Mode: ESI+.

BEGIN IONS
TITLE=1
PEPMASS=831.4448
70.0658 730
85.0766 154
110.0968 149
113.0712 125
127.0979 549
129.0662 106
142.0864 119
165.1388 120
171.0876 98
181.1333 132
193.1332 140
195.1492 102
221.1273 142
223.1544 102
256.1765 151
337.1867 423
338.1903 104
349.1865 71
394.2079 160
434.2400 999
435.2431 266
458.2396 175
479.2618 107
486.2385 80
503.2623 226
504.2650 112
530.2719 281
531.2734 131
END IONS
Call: Small ions: 165.1388 C10H17N2+, 129.0662 C5H9N2O2+, 127.0979 C5H11N4+, 113.0712 C5H9N2O+, 110.0968 C7H12N+, 85.0766 C4H9N2+, 70.0658 C4H8N+. No confident formula. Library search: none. Observed at 10.9 min.

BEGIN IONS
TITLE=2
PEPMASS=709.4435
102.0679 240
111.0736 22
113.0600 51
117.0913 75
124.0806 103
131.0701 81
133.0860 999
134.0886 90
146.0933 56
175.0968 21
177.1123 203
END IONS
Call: Small ions: 117.0913 C6H13O2+, 113.0600 C6H9O2+. No confident formula. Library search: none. Observed at 10.8 min.

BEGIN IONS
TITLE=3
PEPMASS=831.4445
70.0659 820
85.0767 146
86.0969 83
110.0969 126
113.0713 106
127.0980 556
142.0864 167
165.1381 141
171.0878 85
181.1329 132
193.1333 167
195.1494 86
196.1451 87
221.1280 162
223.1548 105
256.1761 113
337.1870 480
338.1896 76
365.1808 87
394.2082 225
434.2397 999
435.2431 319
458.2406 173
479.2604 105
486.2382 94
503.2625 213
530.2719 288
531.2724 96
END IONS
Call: Small ions: 171.0878 C6H11N4O2+, 127.0980 C5H11N4+, 113.0713 C5H9N2O+, 110.0969 C7H12N+, 86.0969 C5H12N+, 85.0767 C4H9N2+, 70.0659 C4H8N+. No confident formula. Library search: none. Observed at 10.8 min.

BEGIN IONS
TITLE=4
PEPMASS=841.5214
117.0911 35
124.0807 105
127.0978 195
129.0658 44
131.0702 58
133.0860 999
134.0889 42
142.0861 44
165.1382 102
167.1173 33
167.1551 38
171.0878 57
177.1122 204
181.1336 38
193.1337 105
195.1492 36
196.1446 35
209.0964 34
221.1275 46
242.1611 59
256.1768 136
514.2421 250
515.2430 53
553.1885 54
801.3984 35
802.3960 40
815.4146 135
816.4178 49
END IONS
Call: Small ions: 171.0878 C6H11N4O2+, 127.0978 C5H11N4+. No confident formula. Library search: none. Observed at 10.9 min.

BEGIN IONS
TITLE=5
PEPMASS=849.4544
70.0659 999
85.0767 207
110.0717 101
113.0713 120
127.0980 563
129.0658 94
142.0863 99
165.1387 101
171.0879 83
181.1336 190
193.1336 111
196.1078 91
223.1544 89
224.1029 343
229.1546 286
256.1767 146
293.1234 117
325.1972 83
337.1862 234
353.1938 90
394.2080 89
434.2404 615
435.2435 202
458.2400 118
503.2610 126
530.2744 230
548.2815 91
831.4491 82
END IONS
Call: Small ions: 171.0879 C6H11N4O2+, 165.1387 C10H17N2+, 129.0658 C5H9N2O2+, 127.0980 C5H11N4+, 113.0713 C5H9N2O+, 110.0717 C5H8N3+, 85.0767 C4H9N2+, 70.0659 C4H8N+. No confident formula. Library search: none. Observed at 10.8 min.

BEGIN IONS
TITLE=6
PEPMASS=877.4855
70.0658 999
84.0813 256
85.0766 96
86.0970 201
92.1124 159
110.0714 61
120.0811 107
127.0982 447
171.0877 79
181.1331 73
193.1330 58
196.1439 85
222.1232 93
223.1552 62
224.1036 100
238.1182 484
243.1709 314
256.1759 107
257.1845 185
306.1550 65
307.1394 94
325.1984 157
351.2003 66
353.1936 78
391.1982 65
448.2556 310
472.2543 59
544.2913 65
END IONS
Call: Small ions: 171.0877 C6H11N4O2+, 127.0982 C5H11N4+, 120.0811 C8H10N+, 110.0714 C5H8N3+, 86.0970 C5H12N+, 85.0766 C4H9N2+, 84.0813 C5H10N+, 70.0658 C4H8N+. No confident formula. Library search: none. Observed at 10.7 min.

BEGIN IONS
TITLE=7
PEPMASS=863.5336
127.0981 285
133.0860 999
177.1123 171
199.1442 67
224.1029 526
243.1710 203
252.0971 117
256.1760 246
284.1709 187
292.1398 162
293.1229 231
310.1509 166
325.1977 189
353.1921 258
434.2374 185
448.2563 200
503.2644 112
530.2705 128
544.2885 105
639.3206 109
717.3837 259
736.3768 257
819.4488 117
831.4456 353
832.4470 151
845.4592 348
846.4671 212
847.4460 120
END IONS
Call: Small ions: 127.0981 C5H11N4+. No confident formula. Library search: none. Observed at 10.9 min.

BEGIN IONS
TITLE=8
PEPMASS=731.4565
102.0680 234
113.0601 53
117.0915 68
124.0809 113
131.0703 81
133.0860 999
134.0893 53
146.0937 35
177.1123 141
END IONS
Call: Small ions: 117.0915 C6H13O2+, 113.0601 C6H9O2+. No confident formula. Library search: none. Observed at 10.8 min.

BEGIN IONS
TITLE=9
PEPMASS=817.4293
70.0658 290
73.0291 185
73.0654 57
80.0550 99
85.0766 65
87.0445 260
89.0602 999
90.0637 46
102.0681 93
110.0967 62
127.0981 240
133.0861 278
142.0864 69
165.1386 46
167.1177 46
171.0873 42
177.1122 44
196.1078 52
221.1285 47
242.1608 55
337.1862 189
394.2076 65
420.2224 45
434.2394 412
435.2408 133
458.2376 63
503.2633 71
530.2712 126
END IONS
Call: Small ions: 127.0981 C5H11N4+, 110.0967 C7H12N+, 89.0602 C4H9O2+, 87.0445 C4H7O2+, 85.0766 C4H9N2+, 73.0654 C4H9O+, 73.0291 C3H5O2+, 70.0658 C4H8N+. No confident formula. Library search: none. Observed at 10.8 min.

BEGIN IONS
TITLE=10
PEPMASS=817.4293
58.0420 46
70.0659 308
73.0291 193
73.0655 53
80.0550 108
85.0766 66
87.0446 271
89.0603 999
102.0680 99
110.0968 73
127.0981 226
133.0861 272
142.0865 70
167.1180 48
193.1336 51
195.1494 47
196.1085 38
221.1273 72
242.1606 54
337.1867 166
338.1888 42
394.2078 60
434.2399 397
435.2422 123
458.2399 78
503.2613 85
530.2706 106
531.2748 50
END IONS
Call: Small ions: 127.0981 C5H11N4+, 110.0968 C7H12N+, 89.0603 C4H9O2+, 87.0446 C4H7O2+, 85.0766 C4H9N2+, 73.0655 C4H9O+, 73.0291 C3H5O2+, 70.0659 C4H8N+. No confident formula. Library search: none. Observed at 10.8 min.

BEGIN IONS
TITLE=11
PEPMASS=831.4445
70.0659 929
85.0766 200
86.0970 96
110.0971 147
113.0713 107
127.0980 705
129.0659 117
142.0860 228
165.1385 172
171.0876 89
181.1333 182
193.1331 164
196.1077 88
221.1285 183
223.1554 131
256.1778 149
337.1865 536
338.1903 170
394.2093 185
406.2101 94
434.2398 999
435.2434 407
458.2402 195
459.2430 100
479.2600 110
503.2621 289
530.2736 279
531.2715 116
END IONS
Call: Small ions: 171.0876 C6H11N4O2+, 165.1385 C10H17N2+, 129.0659 C5H9N2O2+, 127.0980 C5H11N4+, 113.0713 C5H9N2O+, 110.0971 C7H12N+, 86.0970 C5H12N+, 85.0766 C4H9N2+, 70.0659 C4H8N+. No confident formula. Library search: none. Observed at 10.9 min.

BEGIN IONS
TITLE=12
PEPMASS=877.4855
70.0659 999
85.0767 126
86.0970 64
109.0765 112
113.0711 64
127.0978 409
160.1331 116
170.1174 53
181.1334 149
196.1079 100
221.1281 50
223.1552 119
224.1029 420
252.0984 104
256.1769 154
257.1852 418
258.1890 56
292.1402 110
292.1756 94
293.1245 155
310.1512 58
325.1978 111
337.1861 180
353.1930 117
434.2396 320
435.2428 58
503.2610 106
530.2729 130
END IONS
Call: Small ions: 127.0978 C5H11N4+, 113.0711 C5H9N2O+, 109.0765 C6H9N2+, 86.0970 C5H12N+, 85.0767 C4H9N2+, 70.0659 C4H8N+. No confident formula. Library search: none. Observed at 10.9 min.

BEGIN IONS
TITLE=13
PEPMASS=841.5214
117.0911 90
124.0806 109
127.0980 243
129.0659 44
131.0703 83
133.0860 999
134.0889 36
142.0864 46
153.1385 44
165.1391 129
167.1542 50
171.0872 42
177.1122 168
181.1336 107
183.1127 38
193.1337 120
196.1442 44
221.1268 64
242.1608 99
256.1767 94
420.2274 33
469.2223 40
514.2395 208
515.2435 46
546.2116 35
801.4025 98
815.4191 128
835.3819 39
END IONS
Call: Small ions: 165.1391 C10H17N2+, 127.0980 C5H11N4+. No confident formula. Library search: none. Observed at 10.9 min.

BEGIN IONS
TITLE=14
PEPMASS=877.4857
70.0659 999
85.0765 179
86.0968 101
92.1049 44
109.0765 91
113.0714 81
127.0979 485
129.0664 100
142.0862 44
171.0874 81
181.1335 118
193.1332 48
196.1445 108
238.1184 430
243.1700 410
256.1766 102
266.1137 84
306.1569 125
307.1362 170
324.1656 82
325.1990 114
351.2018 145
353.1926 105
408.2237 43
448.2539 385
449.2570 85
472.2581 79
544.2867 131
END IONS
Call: Small ions: 129.0664 C5H9N2O2+, 127.0979 C5H11N4+, 113.0714 C5H9N2O+, 109.0765 C6H9N2+, 86.0968 C5H12N+, 85.0765 C4H9N2+, 70.0659 C4H8N+. No confident formula. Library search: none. Observed at 10.8 min.

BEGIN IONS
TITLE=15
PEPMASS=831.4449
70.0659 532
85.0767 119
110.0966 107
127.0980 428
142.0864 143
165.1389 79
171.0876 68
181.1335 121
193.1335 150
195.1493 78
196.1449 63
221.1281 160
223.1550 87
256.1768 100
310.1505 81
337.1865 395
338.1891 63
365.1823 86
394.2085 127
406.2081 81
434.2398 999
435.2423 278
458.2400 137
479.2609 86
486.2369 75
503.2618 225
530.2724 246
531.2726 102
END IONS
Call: Small ions: 171.0876 C6H11N4O2+, 165.1389 C10H17N2+, 127.0980 C5H11N4+, 110.0966 C7H12N+, 85.0767 C4H9N2+, 70.0659 C4H8N+. No confident formula. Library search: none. Observed at 10.9 min.

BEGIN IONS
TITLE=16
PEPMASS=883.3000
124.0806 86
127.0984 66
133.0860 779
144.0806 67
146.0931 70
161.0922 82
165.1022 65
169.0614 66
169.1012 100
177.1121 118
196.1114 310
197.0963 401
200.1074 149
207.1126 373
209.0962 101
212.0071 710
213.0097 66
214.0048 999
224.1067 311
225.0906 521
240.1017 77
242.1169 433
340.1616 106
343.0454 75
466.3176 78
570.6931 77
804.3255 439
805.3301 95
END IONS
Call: Small ions: 169.1012 C13H13+, 169.0614 C7H9N2O3+, 161.0922 C6H13N2O3+, 146.0931 C5H12N3O2+, 127.0984 C5H11N4+. No confident formula. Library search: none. Observed at 10.9 min.

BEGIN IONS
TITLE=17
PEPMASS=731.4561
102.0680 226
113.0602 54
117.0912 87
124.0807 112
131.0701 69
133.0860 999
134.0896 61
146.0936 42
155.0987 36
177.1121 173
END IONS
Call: Small ions: 117.0912 C6H13O2+, 113.0602 C6H9O2+. No confident formula. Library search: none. Observed at 10.7 min.

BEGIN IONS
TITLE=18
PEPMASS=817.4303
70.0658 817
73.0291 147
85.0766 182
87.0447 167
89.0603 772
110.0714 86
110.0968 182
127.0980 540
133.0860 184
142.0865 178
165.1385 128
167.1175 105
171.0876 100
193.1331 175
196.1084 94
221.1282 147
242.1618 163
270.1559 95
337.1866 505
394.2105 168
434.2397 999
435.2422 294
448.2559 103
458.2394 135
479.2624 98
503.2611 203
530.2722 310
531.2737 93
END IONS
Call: Small ions: 171.0876 C6H11N4O2+, 127.0980 C5H11N4+, 110.0968 C7H12N+, 110.0714 C5H8N3+, 89.0603 C4H9O2+, 87.0447 C4H7O2+, 85.0766 C4H9N2+, 73.0291 C3H5O2+, 70.0658 C4H8N+. No confident formula. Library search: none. Observed at 10.9 min.

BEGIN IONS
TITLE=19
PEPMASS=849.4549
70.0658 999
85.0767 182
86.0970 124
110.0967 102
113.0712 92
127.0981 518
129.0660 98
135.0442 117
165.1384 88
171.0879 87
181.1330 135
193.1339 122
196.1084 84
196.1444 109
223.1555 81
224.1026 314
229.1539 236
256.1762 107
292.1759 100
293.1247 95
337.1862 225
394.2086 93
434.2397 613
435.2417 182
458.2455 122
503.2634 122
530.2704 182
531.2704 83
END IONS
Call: Small ions: 171.0879 C6H11N4O2+, 129.0660 C5H9N2O2+, 127.0981 C5H11N4+, 113.0712 C5H9N2O+, 110.0967 C7H12N+, 86.0970 C5H12N+, 85.0767 C4H9N2+, 70.0658 C4H8N+. No confident formula. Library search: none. Observed at 10.9 min.

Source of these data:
Species: Theonella swinhoei
Acquired on: Q Exactive
Preparation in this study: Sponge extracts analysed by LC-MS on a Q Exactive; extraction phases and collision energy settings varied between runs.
Material: sponge tissue
Study: Theonella swinhoei (white chemotype)
